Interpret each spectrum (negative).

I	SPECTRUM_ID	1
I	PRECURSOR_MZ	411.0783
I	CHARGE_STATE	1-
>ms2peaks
	53.0031[10] [C3HO-]
	55.0189[7] [C3H3O-]
	59.0138[44] [C2H3O2-]
	68.9984[8] [C3HO2-]
	71.0140[58] [C3H3O2-]
	72.9934[30] [C2HO3-]
	83.0145[7] [C4H3O2-]
	87.0094[18] [C3H3O3-]
	91.9913[5]
	96.9941[10] [C4HO3-]
	99.0098[31] [C4H3O3-]
	111.0104[9]
	112.9896[100]
	115.0052[8]
	124.9895[12]
	129.0210[7]
	142.9999[68]
	145.0159[5]
	173.0102[46] [C6H5O6-]
	205.0361[7] [C7H9O7-]
	347.0269[32] [C12H11O12- (loss of C2H8O2)]
Interpretation: Best ion formula, uncertain: C14H19O14-. Retention time: 2.1 min. Energy setting: 53.

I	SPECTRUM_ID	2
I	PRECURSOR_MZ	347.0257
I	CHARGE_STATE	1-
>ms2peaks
	53.0030[20] [C3HO-]
	55.0188[8] [C3H3O-]
	57.0345[5] [C3H5O-]
	59.0138[29] [C2H3O2-]
	67.0190[7] [C4H3O-]
	68.9983[11] [C3HO2-]
	71.0140[69] [C3H3O2-]
	72.9933[20] [C2HO3-]
	83.0143[6] [C4H3O2-]
	87.0095[28] [C3H3O3-]
	96.9941[19] [C4HO3-]
	99.0099[31] [C4H3O3-]
	111.0098[8] [C5H3O3-]
	112.9895[100]
	115.0051[11]
	124.9895[23]
	129.0213[5]
	142.9999[81]
	152.1239[5]
	173.0101[33] [C6H5O6-]
	202.0636[5]
	233.9402[5]
Interpretation: Best ion formula, uncertain: C12H11O12-. Retention time: 2.1 min. Energy setting: 53.

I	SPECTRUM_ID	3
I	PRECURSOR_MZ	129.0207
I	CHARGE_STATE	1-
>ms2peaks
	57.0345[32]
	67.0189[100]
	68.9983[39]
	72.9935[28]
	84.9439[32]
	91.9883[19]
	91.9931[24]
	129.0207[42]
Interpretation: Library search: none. No formula scored well. Small ions: 72.9935 C2HO3-, 67.0189 C4H3O-, 57.0345 C3H5O-. Retention time: 2.1 min. Energy setting: 53.

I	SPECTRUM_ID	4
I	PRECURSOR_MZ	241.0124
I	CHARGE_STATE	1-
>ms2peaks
	53.0031[5] [C3HO-]
	55.0188[9] [C3H3O-]
	59.0138[61] [C2H3O2-]
	68.9983[9] [C3HO2-]
	71.0140[45] [C3H3O2-]
	72.9933[27] [C2HO3-]
	83.0144[15] [C4H3O2-]
	85.0301[7] [C4H5O2-]
	87.0097[22] [C3H3O3-]
	91.9903[11]
	96.9940[8] [C4HO3-]
	99.0099[36] [C4H3O3-]
	111.0101[11]
	112.9896[100]
	124.9893[7]
	142.9998[65]
	145.0155[7]
	173.0100[40] [C6H5O6- (loss of CH5ClO)]
	205.0361[16] [C7H9O7- (loss of HCl)]
	208.9865[19] [C6H6ClO6- (loss of CH4O)]
	241.0120[12] [C7H10ClO7- precursor]
Interpretation: Best ion formula, uncertain: C7H10ClO7-. This ion alone may not settle the call. Retention time: 2.1 min. Energy setting: 53.

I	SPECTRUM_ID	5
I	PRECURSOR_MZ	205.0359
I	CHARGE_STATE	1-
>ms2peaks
	55.0188[6] [C3H3O-]
	59.0138[98] [C2H3O2-]
	68.9983[8] [C3HO2-]
	71.0140[47] [C3H3O2-]
	72.9933[47] [C2HO3-]
	75.0090[8] [C2H3O3-]
	83.0145[12] [C4H3O2-]
	84.9935[4] [C3HO3-]
	87.0094[12] [C3H3O3-]
	91.9898[7]
	99.0098[36] [C4H3O3-]
	111.0103[12]
	112.9895[100]
	115.0052[11]
	145.0156[10]
	173.0098[6] [C6H5O6- (loss of CH4O)]
Interpretation: Ion C7H9O7-, likely [M-H]- of C7H10O7; structure open. Retention time: 2.1 min. Energy setting: 53.

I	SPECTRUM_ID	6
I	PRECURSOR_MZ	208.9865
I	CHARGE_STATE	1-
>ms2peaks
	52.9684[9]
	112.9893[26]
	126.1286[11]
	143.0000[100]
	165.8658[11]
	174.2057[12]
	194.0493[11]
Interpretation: Best ion formula, uncertain: C6H6ClO6-. This ion alone may not settle the call. Retention time: 2.1 min. Energy setting: 53.

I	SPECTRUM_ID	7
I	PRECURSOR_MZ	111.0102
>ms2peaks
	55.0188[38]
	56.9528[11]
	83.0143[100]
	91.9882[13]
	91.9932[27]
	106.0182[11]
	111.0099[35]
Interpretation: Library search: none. No formula scored well. Losses from the precursor: CO to 83.0143. Small ions: 83.0143 C4H3O2-, 55.0188 C3H3O-. Retention time: 2.1 min. Energy setting: 53.

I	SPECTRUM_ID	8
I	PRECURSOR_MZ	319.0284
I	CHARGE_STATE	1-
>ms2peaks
	68.9959[100] [CF3-]
	91.9915[6]
	112.9873[14] [C4HO4-]
Interpretation: Best ion formula, uncertain: C9H10F3O9-. This ion alone may not settle the call. Retention time: 2.1 min. Energy setting: 53.

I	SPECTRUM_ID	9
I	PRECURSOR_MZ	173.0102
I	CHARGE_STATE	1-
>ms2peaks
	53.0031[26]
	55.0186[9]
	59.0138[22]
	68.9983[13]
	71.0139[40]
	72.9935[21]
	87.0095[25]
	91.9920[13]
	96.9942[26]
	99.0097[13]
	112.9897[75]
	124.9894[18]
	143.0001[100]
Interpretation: The ion is C6H5O6-. Retention time: 2.2 min. Energy setting: 53.

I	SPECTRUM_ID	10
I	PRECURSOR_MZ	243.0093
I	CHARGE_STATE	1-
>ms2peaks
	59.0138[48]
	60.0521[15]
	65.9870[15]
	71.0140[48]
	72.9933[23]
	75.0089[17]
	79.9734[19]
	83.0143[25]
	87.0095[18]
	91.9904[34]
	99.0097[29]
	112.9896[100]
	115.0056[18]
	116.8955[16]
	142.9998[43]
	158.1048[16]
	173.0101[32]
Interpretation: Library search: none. No formula scored well. Small ions: 83.0143 C4H3O2-, 75.0089 C2H3O3-, 72.9933 C2HO3-, 71.0140 C3H3O2-, 59.0138 C2H3O2-. Retention time: 2.2 min. Energy setting: 53.

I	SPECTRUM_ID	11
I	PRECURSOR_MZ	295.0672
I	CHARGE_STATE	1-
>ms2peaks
	59.0138[24] [C2H3O2-]
	71.0140[16] [C3H3O2-]
	72.9933[13] [C2HO3-]
	87.0093[8] [C3H3O3-]
	89.0251[100] [C3H5O3-]
	91.9898[11]
	99.0101[11]
	112.9897[36]
	124.9890[8]
	142.9996[31] [C5H3O5-]
	173.0103[18] [C6H5O6-]
Interpretation: Ion C10H15O10-, likely [M-H]- of C10H16O10; structure open. Retention time: 2.2 min. Energy setting: 53.

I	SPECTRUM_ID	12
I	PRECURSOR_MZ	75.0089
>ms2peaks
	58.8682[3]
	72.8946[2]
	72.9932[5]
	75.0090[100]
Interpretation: The ion is C2H3O3-. A better scan would help confirm this. Retention time: 2.2 min. Energy setting: 53.

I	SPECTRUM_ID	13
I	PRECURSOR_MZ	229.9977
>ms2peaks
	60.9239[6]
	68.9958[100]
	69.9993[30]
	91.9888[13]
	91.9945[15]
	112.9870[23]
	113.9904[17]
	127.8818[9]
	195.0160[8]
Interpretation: Best ion formula, uncertain: C4H3F6O4-. What was isolated is the M+1 isotope of that ion. Retention time: 2.2 min. Energy setting: 53.

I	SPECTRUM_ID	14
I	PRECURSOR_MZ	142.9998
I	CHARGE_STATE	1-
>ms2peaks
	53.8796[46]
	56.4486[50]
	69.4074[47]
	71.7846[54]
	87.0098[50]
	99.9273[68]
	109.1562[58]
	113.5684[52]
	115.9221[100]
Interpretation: Reads as inorganic or metal-containing ion. Retention time: 2.2 min. Energy setting: 53.

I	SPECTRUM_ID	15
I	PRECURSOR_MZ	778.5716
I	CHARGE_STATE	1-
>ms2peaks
	54.0746[5]
	59.0138[100] [C2H3O2-]
	71.0140[24] [C3H3O2-]
	72.9933[6] [C2HO3-]
	91.9922[8]
	94.0087[6]
	211.1704[7] [C13H23O2-]
	225.2232[11] [C15H29O-]
	225.7525[6]
	732.5698[38]
Interpretation: Likely the lipid HexCer 34:0;O4 (C40H79NO10, [M+HCOO]-). Retention time: 2.2 min. Energy setting: 53.

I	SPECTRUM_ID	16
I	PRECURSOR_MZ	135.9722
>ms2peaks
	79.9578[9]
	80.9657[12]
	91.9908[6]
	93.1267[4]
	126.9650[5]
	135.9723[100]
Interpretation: Reads as inorganic or metal-containing ion. Retention time: 2.3 min. Energy setting: 53.

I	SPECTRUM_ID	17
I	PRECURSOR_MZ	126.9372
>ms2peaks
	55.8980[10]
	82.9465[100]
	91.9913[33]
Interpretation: Reads as inorganic or metal-containing ion. A better scan would help confirm this. Retention time: 2.3 min. Energy setting: 53.

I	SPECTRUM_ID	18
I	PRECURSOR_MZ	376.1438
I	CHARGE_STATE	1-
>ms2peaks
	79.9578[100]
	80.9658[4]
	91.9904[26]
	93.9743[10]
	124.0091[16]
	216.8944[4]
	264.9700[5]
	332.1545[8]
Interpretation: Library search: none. Formula candidates: C16H26NO7S-, score 0.69. The first would be C16H27NO7S as [M-H]-. Under C16H26NO7S-: peaks explained: 332.1545 C15H26NO5S-, 80.9658 HO3S-. Retention time: 2.3 min. Energy setting: 53.

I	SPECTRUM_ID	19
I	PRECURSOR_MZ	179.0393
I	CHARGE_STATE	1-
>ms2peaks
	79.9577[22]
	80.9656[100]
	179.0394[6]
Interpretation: Reads as inorganic or metal-containing ion. Retention time: 2.3 min. Energy setting: 53.

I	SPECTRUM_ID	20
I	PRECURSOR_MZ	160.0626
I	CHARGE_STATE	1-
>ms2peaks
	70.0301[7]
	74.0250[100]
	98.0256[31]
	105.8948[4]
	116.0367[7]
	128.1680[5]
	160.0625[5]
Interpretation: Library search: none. No formula scored well. Small ions: 74.0250 C2H4NO2-, 70.0301 C3H4NO-. Retention time: 2.3 min. Energy setting: 53.

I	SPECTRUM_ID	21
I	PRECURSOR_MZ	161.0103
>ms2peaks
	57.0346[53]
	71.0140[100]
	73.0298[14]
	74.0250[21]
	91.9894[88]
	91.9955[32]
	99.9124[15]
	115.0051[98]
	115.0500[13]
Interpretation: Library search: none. No formula scored well. Losses from the precursor: CH2O2 to 115.0051. Small ions: 73.0298 C3H5O2-, 71.0140 C3H3O2-, 57.0346 C3H5O-. Retention time: 2.3 min. Energy setting: 53.

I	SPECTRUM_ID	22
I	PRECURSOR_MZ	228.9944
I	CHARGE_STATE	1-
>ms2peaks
	68.9959[100] [CF3-]
	112.9871[31]
	182.9896[8] [C3HF6O2- (loss of CH2O2)]
Interpretation: Best ion formula, uncertain: C4H3F6O4-. Retention time: 2.4 min. Energy setting: 53.

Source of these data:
Sample origin: Mus musculus
Instrument: Thermo Q Exactive Orbitrap
Time: 4 h after injection
Material: duodenum intestinal content
Treatment: vehicle (saline)
This injection: sample source: Intestinal content; treatment group: Vehicle; chromatography: HILIC; Merck SeQuant ZIC-HILIC (150 x 2.1 mm, 5 µm)
Project: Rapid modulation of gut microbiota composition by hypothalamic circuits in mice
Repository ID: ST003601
